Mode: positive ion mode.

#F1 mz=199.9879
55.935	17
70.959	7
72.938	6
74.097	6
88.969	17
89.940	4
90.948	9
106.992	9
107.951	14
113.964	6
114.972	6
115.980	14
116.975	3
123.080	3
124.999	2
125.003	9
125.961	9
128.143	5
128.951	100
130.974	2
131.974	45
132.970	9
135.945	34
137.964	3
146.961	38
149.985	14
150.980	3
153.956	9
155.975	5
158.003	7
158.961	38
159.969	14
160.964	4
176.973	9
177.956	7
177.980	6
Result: Likely inorganic or metal-containing ion. Estimated probability 0.80. It comes off at 2.3 min.

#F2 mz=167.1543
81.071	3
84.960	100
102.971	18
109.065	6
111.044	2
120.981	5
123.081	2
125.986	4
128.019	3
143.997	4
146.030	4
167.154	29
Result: Best ion formula, uncertain: C10H19N2+. This ion alone may not settle the call. Some main peaks are unassigned, so the spectrum may be mixed. It comes off at 2.3 min.

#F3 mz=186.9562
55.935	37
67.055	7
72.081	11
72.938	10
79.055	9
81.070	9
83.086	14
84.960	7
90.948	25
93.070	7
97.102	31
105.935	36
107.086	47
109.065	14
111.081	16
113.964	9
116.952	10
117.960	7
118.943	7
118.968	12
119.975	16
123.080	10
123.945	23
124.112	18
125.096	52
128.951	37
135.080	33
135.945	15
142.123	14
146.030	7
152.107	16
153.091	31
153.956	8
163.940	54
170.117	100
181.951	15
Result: Likely inorganic or metal-containing ion. Estimated probability 0.80. It comes off at 2.3 min.

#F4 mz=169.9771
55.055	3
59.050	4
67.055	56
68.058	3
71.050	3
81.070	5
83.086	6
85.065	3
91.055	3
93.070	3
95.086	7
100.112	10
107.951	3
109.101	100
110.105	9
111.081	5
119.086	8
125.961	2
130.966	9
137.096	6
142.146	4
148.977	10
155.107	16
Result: Likely inorganic or metal-containing ion. This scan alone may not settle the call. Estimated probability 0.78. It comes off at 2.3 min.

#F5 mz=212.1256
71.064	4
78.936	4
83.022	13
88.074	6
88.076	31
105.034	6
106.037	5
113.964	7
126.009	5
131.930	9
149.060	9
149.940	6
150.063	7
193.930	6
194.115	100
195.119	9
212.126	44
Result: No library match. Candidate ion formulas, none certain: C9H19NNaO3+ 0.19. Neutral losses: H2O to 194.115. It comes off at 2.4 min.

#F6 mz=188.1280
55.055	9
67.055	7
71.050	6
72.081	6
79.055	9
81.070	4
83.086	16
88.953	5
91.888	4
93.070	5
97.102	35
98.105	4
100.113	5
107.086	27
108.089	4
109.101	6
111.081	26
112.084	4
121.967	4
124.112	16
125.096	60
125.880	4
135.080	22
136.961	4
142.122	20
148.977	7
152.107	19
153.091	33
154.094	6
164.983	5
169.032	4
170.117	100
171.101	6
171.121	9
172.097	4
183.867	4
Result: Tentatively 9-amino-9-oxononanoic acid, NC(=O)CCCCCCCC(=O)O (C9H17NO3, [M+H]+). Estimated probability 0.51. It comes off at 2.4 min.
Ranked candidates for C9H17NO3 [M+H]+: 9-amino-9-oxononanoic acid, NC(=O)CCCCCCCC(=O)O 0.51 | 8-amino-7-oxononanoic acid, CC(N)C(=O)CCCCCC(=O)O 0.07 | 8-amino-2-methyl-8-oxooctanoic acid, CC(CCCCCC(N)=O)C(=O)O 0.05 | something else 0.37
Peaks: 55.055 C4H7+ (loss of C5H11NO3) | 67.055 C5H7+ (loss of C4H11NO3) | 71.050 C4H7O+ (loss of C5H11NO2) | 72.081 C4H10N+ (loss of C5H8O3) | 79.055 C6H7+ (loss of C3H11NO3) | 81.070 C6H9+ (loss of C3H9NO3) | 83.086 C6H11+ (loss of C3H7NO3) | 93.070 C7H9+ (loss of C2H9NO3) | 97.102 C7H13+ (loss of C2H5NO3) | 100.113 C6H14N+ (loss of C3H4O3) | 107.086 C8H11+ (loss of CH7NO3) | 109.101 C8H13+ (loss of CH5NO3) | 111.081 C7H11O+ (loss of C2H7NO2) | 124.112 C8H14N+ (loss of CH2O2 + H2O) | 125.096 C8H13O+ (loss of CH5NO2) | 135.080 C9H11O+ (loss of 2 H2O + NH3) | 142.122 C8H16NO+ (loss of CH2O2) | 152.107 C9H14NO+ (loss of 2 H2O) | 153.091 C9H13O2+ (loss of H2O + NH3) | 170.117 C9H16NO2+ (loss of H2O) | 171.101 C9H15O3+ (loss of NH3) | 172.097 C8H14NO3+ (loss of CH4)

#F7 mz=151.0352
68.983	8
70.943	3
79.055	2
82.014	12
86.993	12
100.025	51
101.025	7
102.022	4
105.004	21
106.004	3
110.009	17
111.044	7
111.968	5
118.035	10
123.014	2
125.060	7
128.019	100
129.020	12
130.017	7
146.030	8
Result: Probably not a sample metabolite as such: magnesium adduct ion, MgC5H7N2O2+. Estimated probability 0.79. It comes off at 2.4 min.

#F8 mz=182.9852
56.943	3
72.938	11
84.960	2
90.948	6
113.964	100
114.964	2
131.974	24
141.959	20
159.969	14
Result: Likely inorganic or metal-containing ion. Estimated probability 0.80. It comes off at 2.5 min.

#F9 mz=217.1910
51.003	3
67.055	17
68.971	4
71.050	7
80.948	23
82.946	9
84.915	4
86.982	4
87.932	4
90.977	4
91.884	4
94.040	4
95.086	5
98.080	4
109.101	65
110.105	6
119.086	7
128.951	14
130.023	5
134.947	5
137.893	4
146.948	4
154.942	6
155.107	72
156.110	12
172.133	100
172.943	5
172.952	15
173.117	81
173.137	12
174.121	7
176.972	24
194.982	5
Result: Best ion formula, uncertain: C11H25N2O2+. This ion alone may not settle the call. Some main peaks are unassigned, so the spectrum may be mixed. It comes off at 2.5 min.

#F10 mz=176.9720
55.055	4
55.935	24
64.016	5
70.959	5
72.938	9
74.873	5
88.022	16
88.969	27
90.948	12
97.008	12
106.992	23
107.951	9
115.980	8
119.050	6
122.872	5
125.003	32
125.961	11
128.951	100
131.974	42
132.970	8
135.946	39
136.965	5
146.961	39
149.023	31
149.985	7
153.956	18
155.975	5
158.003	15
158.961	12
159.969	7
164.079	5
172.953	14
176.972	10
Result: Likely inorganic or metal-containing ion. Estimated probability 0.80. It comes off at 2.5 min.

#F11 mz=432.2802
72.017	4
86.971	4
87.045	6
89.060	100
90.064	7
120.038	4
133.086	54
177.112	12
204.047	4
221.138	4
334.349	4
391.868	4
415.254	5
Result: [M+NH4]+ of C18H38O10, probably Nonaethylene glycol, OCCOCCOCCOCCOCCOCCOCCOCCOCCO. Class: Organooxygen compounds. Estimated probability 0.86. It comes off at 2.5 min.
Ranked candidates for C18H38O10 [M+NH4]+: Nonaethylene glycol, OCCOCCOCCOCCOCCOCCOCCOCCOCCO 0.86 | something else 0.14
Peaks: 87.045 C4H7O2+ | 89.060 C4H9O2+ | 133.086 C6H13O3+ | 177.112 C8H17O4+ | 415.254 C18H39O10+ (loss of NH3)

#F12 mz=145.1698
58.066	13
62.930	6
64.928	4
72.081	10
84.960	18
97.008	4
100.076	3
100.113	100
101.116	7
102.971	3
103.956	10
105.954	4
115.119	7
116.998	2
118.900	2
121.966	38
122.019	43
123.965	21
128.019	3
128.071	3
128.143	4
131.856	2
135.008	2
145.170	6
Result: Ion C8H21N2+, likely [M+H]+ of C8H20N2; structure open. It comes off at 2.6 min.

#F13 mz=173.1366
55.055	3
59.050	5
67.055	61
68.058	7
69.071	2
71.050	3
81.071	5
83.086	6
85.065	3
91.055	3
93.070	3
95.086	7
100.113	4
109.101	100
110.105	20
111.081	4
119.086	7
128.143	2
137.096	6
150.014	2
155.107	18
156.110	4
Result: Ion C9H18NO2+, likely [M+NH4]+ of C9H14O2; structure open. What was isolated is the M+1 isotope of that ion. Estimated probability 0.88. It comes off at 2.6 min.

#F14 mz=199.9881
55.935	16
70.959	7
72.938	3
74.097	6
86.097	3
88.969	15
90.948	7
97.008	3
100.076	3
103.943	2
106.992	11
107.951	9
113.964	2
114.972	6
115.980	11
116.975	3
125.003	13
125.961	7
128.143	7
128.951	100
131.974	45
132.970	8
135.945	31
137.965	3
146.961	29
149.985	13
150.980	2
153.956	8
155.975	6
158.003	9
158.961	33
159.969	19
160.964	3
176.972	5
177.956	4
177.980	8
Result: Likely inorganic or metal-containing ion. Estimated probability 0.80. It comes off at 2.6 min.

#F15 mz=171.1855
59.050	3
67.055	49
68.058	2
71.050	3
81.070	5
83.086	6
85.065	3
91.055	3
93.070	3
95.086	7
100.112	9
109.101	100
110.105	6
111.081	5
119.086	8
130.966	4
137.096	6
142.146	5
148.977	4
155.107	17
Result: Best ion formula, uncertain: C10H23N2+. Some main peaks are unassigned, so the spectrum may be mixed. It comes off at 2.6 min.

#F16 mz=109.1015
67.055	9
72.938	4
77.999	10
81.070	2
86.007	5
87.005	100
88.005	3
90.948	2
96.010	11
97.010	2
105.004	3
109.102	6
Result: Ion formula C8H13+; adduct and structure open. This scan alone may not settle the call. Some main peaks are unassigned, so the spectrum may be mixed. It comes off at 2.6 min.

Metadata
MS platform: Q Exactive
Study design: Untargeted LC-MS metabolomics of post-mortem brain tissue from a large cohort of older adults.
Sample: run type: blank
Project: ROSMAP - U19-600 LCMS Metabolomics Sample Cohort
